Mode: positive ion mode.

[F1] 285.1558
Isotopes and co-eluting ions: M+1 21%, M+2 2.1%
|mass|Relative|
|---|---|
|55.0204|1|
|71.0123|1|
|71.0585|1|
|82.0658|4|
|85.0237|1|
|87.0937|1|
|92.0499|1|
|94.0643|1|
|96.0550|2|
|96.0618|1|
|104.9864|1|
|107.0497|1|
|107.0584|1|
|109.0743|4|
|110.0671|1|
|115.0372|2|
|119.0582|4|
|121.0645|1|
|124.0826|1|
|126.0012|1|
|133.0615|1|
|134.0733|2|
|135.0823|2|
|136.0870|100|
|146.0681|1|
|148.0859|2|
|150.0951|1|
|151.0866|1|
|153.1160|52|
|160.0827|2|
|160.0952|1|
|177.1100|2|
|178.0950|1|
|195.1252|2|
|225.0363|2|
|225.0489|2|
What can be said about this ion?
Ion formula probably C12H21N4O4+. This ion alone may not settle the call. RT = 6.3 min.
Peaks:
  m/z 136.0870 C7H10N3+

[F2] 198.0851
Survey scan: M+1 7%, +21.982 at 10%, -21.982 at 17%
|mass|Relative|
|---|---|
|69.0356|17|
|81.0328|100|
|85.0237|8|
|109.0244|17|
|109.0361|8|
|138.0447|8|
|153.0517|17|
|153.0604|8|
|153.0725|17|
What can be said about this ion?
Likely Citrulline, NC(=O)NCCCC(N)C(=O)O (C6H13N3O3, [M+Na]+). This ion alone may not settle the call. RT = 6.3 min.
Peaks:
  m/z 81.0328 C5H5O+
  m/z 109.0361 C3H6N2NaO+ (loss of C3H7NO2)

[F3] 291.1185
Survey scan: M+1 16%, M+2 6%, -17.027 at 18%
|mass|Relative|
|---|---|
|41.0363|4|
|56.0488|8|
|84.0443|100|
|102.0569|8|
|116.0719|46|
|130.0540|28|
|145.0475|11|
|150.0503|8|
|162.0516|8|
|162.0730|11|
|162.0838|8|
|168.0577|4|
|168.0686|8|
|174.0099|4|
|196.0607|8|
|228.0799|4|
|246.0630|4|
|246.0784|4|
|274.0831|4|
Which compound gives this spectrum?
Likely formula C11H18N2O7 ([M+H]+, ion C11H19N2O7+). Likely class: Carboxylic acids and derivatives. RT = 6.4 min.
Peaks:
  m/z 56.0488 C3H6N+
  m/z 84.0443 C4H6NO+
  m/z 196.0607 C9H10NO4+ (loss of C2H9NO3)
Candidates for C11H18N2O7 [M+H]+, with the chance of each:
  COC(=O)CCC(NC(=O)CCC(N)C(=O)O)C(=O)O (in silico) 19%
  none of these 81%

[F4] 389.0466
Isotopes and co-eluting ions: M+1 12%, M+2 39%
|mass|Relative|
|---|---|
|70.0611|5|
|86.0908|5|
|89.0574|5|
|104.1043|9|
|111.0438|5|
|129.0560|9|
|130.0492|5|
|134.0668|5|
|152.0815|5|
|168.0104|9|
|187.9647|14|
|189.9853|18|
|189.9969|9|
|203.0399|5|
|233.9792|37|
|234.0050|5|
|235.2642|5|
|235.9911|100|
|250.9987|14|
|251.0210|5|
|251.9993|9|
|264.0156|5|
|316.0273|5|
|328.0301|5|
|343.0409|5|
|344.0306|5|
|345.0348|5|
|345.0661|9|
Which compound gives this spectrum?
Formula candidates: C10H15N4NaO9P+, score 0.42. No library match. RT = 6.4 min

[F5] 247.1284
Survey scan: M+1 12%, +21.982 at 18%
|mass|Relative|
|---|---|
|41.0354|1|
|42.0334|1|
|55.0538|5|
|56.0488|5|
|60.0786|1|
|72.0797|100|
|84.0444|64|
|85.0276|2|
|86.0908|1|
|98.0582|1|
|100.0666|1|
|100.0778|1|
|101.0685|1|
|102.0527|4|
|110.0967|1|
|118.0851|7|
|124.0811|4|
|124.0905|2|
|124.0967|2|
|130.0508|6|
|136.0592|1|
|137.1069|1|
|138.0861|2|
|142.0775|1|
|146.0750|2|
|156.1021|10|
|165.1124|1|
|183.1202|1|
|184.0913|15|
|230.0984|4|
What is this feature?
Tentatively gamma-glutamylvaline, CC(C)C(NC(=O)CCC(N)C(=O)O)C(=O)O (C10H18N2O5, [M+H]+). Likely class: Carboxylic acids and derivatives. RT = 6.4 min.
Peaks:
  m/z 55.0538 C4H7+
  m/z 56.0488 C3H6N+
  m/z 72.0797 C4H10N+
  m/z 84.0444 C4H6NO+
  m/z 118.0851 C5H12NO2+
  m/z 130.0508 C5H8NO3+
  m/z 156.1021 C8H14NO2+ (loss of C2H5NO3)
Candidates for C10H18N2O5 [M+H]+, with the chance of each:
  gamma-glutamylvaline, CC(C)C(NC(=O)CCC(N)C(=O)O)C(=O)O 70%
  2-amino-5-[[(1S)-1-carboxybutyl]amino]-5-oxopentanoic acid, CCCC(NC(=O)CCC(N)C(=O)O)C(=O)O 4%
  none of these 26%

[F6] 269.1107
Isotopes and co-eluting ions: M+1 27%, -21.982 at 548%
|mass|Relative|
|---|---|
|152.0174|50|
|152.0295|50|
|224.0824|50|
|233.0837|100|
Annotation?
Composition C10H18N2NaO5+; not identified further. This ion alone may not settle the call. Some main peaks are unassigned, so the spectrum may be mixed. RT = 6.4 min

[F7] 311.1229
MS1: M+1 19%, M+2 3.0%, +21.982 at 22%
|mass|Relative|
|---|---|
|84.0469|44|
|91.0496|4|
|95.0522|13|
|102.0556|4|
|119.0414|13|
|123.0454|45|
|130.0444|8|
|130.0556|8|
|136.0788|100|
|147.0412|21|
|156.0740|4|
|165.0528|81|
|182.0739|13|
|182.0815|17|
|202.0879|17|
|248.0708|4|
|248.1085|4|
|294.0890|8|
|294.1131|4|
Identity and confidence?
Ion formula probably C14H19N2O6+. This ion alone may not settle the call. Some main peaks are unassigned, so the spectrum may be mixed. RT = 6.4 min

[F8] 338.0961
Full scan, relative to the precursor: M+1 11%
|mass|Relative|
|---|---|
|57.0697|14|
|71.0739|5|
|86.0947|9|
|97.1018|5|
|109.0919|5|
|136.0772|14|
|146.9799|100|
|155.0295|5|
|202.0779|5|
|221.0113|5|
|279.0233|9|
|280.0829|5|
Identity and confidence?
Fragments with one fitting formula: 57.0697 C4H9+. Formula candidates: C14H16N3O7+, score 0.09. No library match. RT = 6.4 min

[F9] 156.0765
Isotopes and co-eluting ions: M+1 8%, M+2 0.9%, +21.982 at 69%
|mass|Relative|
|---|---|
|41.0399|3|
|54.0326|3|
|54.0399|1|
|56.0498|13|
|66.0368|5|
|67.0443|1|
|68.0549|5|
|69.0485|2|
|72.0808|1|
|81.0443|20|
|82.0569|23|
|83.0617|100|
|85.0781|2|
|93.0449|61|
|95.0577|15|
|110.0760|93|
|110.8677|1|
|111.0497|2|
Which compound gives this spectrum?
Ion formula probably C6H10N3O2+. This ion alone may not settle the call. RT = 6.4 min

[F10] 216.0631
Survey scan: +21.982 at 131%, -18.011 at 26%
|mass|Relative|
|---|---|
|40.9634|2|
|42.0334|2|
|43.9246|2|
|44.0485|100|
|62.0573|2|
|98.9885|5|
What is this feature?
Likely glycerol-3-phosphoethanolamine, NCCOP(=O)(O)OCC(O)CO (C5H14NO6P, [M+H]+). RT = 6.4 min.
Peaks:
  m/z 44.0485 C2H6N+
Candidates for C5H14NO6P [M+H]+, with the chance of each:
  glycerol-3-phosphoethanolamine, NCCOP(=O)(O)OCC(O)CO 77%
  none of these 23%

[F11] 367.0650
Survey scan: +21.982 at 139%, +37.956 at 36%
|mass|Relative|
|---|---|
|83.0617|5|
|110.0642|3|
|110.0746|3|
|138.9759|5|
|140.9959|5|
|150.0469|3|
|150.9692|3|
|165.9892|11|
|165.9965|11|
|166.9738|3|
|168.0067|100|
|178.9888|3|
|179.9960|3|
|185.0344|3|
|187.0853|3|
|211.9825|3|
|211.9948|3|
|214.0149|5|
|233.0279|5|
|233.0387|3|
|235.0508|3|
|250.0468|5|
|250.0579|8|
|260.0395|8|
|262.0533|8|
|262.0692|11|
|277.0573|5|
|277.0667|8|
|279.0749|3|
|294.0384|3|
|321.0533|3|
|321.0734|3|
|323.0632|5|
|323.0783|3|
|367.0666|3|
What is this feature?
Formula candidates: C10H16N4O9P+, score 0.09. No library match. RT = 6.4 min

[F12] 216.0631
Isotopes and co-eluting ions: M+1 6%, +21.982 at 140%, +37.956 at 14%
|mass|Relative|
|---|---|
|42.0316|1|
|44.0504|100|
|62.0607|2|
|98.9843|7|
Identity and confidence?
Likely glycerol-3-phosphoethanolamine, NCCOP(=O)(O)OCC(O)CO (C5H14NO6P, [M+H]+). RT = 6.4 min.
Peaks:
  m/z 44.0504 C2H6N+
  m/z 98.9843 H4O4P+
Candidates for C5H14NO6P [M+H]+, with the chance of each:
  glycerol-3-phosphoethanolamine, NCCOP(=O)(O)OCC(O)CO 77%
  none of these 23%

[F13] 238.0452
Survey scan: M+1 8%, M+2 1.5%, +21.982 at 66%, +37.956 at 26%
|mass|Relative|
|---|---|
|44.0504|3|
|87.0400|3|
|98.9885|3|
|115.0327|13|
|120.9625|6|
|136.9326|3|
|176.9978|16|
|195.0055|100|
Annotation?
Composition C5H14NNaO6P+; not identified further. This ion alone may not settle the call. Some main peaks are unassigned, so the spectrum may be mixed. RT = 6.4 min

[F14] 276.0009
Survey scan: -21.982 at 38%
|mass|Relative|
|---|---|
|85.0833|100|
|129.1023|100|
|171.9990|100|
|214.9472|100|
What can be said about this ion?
Ion formula probably C5H13KNNaO6P+. This ion alone may not settle the call. RT = 6.4 min

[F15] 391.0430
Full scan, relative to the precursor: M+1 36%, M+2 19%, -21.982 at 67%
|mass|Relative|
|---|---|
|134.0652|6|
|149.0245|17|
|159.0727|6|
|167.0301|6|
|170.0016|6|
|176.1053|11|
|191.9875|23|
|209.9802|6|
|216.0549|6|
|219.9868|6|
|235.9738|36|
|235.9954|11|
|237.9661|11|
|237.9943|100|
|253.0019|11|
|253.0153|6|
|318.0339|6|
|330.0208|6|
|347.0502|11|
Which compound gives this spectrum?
Reads as inorganic or metal-containing ion. This scan alone may not settle the call. RT = 6.4 min

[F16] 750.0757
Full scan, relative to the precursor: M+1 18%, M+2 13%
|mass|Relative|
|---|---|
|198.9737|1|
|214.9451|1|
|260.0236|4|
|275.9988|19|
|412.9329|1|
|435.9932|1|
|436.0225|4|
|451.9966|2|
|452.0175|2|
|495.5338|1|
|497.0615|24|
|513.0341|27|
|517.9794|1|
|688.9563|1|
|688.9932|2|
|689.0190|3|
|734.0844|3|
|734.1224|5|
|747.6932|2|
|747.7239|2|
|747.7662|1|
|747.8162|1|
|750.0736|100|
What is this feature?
Formula candidates: C30H24NO22+, score 0.40. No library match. RT = 6.4 min

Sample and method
Sample origin: Homo sapiens
Mass spectrometer: ABI Sciex 6600 TripleTOF
Sample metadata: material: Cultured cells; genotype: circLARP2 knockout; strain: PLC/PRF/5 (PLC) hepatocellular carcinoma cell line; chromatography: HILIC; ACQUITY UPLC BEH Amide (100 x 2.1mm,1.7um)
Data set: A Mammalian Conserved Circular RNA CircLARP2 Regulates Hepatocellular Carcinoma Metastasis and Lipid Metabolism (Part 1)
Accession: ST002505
